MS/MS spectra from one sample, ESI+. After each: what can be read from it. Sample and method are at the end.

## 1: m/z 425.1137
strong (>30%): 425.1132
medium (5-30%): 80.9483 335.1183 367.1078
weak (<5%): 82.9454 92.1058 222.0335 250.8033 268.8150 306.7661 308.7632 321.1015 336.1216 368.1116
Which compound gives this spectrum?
Likely iron adduct ion: FeC18H27NO7+. Estimated probability 0.54. RT 3.1 min.

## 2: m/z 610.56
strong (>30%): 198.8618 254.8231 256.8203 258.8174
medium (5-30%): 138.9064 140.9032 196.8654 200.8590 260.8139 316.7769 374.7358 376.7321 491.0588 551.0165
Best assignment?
Reads as inorganic or metal-containing ion. Estimated probability 0.80. RT 3.1 min.

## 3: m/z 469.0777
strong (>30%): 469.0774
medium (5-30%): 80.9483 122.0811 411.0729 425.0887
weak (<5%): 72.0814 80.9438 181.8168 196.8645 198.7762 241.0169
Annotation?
Small ions: 122.0811 C4H12NO3+, 72.0814 C4H10N+. RT 3.1 min.

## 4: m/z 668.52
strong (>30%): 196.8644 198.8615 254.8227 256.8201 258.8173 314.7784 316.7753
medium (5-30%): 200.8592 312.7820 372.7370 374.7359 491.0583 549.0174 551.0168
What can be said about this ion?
Reads as inorganic or metal-containing ion. Estimated probability 0.80. RT 3.1 min.

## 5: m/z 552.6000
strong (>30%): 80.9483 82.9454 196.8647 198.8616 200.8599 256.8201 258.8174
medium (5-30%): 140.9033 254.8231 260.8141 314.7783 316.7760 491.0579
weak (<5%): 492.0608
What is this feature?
Reads as inorganic or metal-containing ion. Estimated probability 0.80. RT 3.1 min.

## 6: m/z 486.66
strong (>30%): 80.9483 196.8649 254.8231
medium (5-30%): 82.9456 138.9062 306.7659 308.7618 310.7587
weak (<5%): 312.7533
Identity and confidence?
Reads as inorganic or metal-containing ion. Estimated probability 0.80. RT 3.1 min.

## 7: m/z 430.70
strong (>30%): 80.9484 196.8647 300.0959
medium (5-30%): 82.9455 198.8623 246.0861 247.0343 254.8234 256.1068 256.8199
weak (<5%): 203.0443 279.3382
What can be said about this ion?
Reads as inorganic or metal-containing ion. Estimated probability 0.80. RT 3.2 min.

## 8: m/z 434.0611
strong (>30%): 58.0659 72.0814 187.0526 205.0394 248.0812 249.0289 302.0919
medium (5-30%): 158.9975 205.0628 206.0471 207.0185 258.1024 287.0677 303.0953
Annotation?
Small ions: 72.0814 C4H10N+, 58.0659 C3H8N+. RT 3.3 min.

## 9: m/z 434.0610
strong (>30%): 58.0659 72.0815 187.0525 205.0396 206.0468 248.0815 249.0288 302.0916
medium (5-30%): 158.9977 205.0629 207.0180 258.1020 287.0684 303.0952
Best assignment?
Small ions: 72.0815 C4H10N+, 58.0659 C3H8N+. RT 3.5 min.

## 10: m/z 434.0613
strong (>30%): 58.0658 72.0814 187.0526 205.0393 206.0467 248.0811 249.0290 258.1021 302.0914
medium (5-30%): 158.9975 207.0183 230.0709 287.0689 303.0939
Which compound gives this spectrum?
Small ions: 72.0814 C4H10N+, 58.0658 C3H8N+. RT 3.8 min.

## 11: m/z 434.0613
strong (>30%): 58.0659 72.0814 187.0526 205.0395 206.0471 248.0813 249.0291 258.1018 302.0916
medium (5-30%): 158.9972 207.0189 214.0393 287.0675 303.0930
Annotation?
Small ions: 72.0814 C4H10N+, 58.0659 C3H8N+. RT 4.2 min.

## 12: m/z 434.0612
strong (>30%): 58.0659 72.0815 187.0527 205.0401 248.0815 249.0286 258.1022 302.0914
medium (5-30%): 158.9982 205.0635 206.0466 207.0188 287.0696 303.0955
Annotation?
Small ions: 72.0815 C4H10N+, 58.0659 C3H8N+. RT 4.4 min.

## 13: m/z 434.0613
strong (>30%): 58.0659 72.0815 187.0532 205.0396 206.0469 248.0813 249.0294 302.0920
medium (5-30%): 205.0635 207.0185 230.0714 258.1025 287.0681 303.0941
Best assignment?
Small ions: 72.0815 C4H10N+, 58.0659 C3H8N+. RT 4.6 min.

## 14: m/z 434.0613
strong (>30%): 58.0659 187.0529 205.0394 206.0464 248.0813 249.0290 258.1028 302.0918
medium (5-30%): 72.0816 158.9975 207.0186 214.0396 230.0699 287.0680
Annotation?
Small ions: 72.0816 C4H10N+, 58.0659 C3H8N+. RT 4.7 min.

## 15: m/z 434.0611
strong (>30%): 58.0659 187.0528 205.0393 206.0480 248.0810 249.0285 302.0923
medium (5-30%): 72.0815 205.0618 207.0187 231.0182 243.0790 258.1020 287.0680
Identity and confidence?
Small ions: 72.0815 C4H10N+, 58.0659 C3H8N+. RT 4.9 min.

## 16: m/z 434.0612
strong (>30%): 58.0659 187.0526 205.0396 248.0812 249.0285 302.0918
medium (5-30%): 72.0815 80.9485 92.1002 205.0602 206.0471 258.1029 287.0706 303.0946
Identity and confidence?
Small ions: 72.0815 C4H10N+, 58.0659 C3H8N+. RT 5.1 min.

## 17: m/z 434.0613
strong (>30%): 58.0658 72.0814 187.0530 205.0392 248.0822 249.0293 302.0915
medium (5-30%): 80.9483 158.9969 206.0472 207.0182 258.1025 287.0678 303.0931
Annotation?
Small ions: 72.0814 C4H10N+, 58.0658 C3H8N+. RT 5.8 min.

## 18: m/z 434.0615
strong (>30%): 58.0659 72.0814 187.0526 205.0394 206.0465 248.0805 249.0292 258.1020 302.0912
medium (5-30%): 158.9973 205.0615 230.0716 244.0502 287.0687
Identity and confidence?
Small ions: 72.0814 C4H10N+, 58.0659 C3H8N+. RT 6.1 min.

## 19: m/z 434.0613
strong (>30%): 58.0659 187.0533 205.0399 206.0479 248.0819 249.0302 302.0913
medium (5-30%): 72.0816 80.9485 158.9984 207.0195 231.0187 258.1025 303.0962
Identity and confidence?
Small ions: 72.0816 C4H10N+, 58.0659 C3H8N+. RT 6.3 min.

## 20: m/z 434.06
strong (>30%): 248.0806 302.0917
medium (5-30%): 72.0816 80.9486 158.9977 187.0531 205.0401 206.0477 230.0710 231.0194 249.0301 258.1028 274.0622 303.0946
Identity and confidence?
Small ions: 72.0816 C4H10N+. RT 6.6 min.

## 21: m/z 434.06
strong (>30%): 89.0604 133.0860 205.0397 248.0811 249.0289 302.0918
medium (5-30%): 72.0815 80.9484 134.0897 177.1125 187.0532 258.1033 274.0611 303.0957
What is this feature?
Small ions: 89.0604 C4H9O2+, 72.0815 C4H10N+. RT 7.2 min.

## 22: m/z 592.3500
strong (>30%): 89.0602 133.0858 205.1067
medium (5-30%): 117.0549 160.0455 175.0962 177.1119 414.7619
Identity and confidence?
Small ions: 117.0549 C5H9O3+, 89.0602 C4H9O2+. RT 8.2 min.

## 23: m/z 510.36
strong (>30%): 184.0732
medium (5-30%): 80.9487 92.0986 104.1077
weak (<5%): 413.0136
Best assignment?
Small ions: 104.1077 C5H14NO+. RT 8.2 min.

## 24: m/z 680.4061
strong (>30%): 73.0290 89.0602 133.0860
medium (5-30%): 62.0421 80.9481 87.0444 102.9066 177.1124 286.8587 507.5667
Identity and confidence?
Small ions: 89.0602 C4H9O2+, 87.0444 C4H7O2+, 73.0290 C3H5O2+. RT 8.5 min.

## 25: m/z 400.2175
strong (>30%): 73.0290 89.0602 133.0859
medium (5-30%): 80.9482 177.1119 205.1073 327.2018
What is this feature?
Small ions: 89.0602 C4H9O2+, 73.0290 C3H5O2+. RT 8.6 min.

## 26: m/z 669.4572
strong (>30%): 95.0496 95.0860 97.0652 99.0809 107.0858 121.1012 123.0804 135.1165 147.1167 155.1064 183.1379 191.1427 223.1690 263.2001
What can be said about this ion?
Small ions: 147.1167 C11H15+, 121.1012 C9H13+, 107.0858 C8H11+, 99.0809 C6H11O+, 97.0652 C6H9O+, 95.0860 C7H11+, 95.0496 C6H7O+. RT 8.9 min.

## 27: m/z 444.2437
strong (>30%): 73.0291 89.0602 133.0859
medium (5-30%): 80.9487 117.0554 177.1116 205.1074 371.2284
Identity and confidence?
Small ions: 117.0554 C5H9O3+, 89.0602 C4H9O2+, 73.0291 C3H5O2+. RT 8.9 min.

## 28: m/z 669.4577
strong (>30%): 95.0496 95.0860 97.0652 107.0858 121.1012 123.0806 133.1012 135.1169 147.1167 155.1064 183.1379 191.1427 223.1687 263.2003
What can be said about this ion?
Small ions: 147.1167 C11H15+, 135.1169 C10H15+, 133.1012 C10H13+, 123.0806 C8H11O+, 121.1012 C9H13+, 107.0858 C8H11+, 97.0652 C6H9O+, 95.0860 C7H11+, 95.0496 C6H7O+. RT 9.0 min.

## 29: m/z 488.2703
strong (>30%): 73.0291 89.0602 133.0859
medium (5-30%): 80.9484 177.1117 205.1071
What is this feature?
Small ions: 89.0602 C4H9O2+, 73.0291 C3H5O2+. RT 9.0 min.

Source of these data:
Organism: Theonella swinhoei
Instrument: Q Exactive
Preparation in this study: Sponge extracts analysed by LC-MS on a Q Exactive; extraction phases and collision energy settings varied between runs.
Project: Theonella swinhoei (white chemotype)
Repository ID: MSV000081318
